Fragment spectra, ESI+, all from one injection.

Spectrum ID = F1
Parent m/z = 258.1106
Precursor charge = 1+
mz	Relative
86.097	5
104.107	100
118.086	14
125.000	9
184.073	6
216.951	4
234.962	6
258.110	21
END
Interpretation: Fragments with one fitting formula: 118.086 C5H12NO2+, 104.107 C5H14NO+. Candidate ion formulas, none certain: C8H21NO6P+, score 0.16. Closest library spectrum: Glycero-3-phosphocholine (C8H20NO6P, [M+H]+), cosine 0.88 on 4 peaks; too weak to name it. RT = 0.3 min

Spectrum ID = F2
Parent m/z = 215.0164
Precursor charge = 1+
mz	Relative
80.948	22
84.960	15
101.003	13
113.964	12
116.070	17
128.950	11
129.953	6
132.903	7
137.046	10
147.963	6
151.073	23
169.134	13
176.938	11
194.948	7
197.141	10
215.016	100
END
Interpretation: Best ion formula, uncertain: C6H8NaO7+. The call may need more than this one scan. RT = 0.4 min

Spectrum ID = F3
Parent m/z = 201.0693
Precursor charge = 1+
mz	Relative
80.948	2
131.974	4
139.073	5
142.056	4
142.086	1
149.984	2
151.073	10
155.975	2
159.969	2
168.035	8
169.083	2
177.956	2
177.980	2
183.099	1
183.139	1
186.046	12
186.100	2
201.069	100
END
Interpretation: Best ion formula, uncertain: C8H13N2O2S+. The call may need more than this one scan. RT = 0.4 min

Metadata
Organism: Tunicata
Mass spectrometer: Q Exactive
Preparation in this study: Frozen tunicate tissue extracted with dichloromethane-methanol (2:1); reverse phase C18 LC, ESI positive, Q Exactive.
Study design: Didemnid tunicates were collected around Algoa Bay, extracted for untargeted LC-MS/MS. The data were used for feature-based molecular networking and GNPS ion identity networking to explore natural products across tunicate species and sites.
This injection: extract: dichloromethane-methanol (2:1); strain: Didemnum sp - Orange; material: tunicate tissue; method: C18 reverse phase, ESI positive, Q Exactive
Study: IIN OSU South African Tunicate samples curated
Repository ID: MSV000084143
